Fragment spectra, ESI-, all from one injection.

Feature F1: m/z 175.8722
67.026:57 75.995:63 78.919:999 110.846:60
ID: Likely inorganic or metal-containing ion. Eluted at 7.6 min. CE 53.

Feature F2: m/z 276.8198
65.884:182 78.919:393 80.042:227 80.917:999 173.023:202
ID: Likely inorganic or metal-containing ion. Eluted at 7.6 min. CE 53.

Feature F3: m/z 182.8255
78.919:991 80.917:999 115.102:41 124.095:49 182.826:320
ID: Likely inorganic or metal-containing ion. Eluted at 7.6 min. CE 53.

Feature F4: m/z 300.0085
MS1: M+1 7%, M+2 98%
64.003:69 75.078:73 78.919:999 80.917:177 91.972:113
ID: Candidate ion formulas, none certain: C8H15BrNO6-, score 0.13. Eluted at 7.7 min. CE 53.

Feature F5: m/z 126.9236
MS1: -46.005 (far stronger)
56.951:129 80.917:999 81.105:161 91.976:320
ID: Likely inorganic or metal-containing ion. Eluted at 7.7 min. CE 53.

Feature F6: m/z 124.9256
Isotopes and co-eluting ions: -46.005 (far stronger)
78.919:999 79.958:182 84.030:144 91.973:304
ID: Likely inorganic or metal-containing ion. Eluted at 7.7 min. CE 53.

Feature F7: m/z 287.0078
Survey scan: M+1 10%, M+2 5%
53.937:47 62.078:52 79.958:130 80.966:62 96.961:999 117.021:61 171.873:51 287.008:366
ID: Likely calcium adduct ion: CaC9H11O8-. Eluted at 7.7 min. CE 53.

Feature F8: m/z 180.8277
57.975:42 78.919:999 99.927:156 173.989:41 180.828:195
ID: Likely inorganic or metal-containing ion. Eluted at 7.7 min. CE 53.

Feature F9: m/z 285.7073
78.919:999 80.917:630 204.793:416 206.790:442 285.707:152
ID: Likely inorganic or metal-containing ion. Eluted at 7.8 min. CE 53.

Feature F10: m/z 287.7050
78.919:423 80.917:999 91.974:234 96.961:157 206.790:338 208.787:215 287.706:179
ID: Likely inorganic or metal-containing ion. Eluted at 7.8 min. CE 53.

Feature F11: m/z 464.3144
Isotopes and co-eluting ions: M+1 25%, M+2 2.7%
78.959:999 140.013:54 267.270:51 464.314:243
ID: C23H47NO6P-; most likely C23H48NO6P as [M-H]-. No structure assigned. Eluted at 7.8 min. CE 53.
Peak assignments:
- m/z 464.314 precursor
- m/z 267.270 C18H35O-
- m/z 78.959 O3P-

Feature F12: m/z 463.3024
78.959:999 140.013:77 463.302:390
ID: Likely the lipid LPE O-18:2 (C23H46NO6P, [M-H]-). What was isolated is the M+1 isotope of that ion. Eluted at 7.9 min. CE 53.

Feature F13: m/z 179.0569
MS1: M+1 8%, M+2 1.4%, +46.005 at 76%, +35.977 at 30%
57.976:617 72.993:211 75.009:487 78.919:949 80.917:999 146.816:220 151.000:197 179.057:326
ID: Unknown. Eluted at 7.9 min. CE 53.

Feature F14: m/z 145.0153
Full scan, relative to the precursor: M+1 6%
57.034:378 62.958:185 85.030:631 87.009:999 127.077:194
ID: No confident match or formula. Eluted at 7.9 min. CE 53.

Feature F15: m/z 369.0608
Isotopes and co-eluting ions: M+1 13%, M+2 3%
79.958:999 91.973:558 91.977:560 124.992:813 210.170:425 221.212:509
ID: Likely inorganic or metal-containing ion. Eluted at 8.0 min. CE 53.

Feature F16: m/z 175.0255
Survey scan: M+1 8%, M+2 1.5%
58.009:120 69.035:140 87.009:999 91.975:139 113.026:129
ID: Ion formula probably C6H7O6-. Eluted at 8.0 min. CE 53.
Peak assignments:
- m/z 87.009 C3H3O3-
- m/z 69.035 C4H5O-

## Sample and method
Sample origin: Rattus norvegicus
Mass spectrometer: Thermo Q Exactive Orbitrap
Health: control (group housed)
Material: serum
Treatment: fluoxetine
Dose: 15 mg/kg/day
Time: 3 weeks treatment
This injection: group: Control
Data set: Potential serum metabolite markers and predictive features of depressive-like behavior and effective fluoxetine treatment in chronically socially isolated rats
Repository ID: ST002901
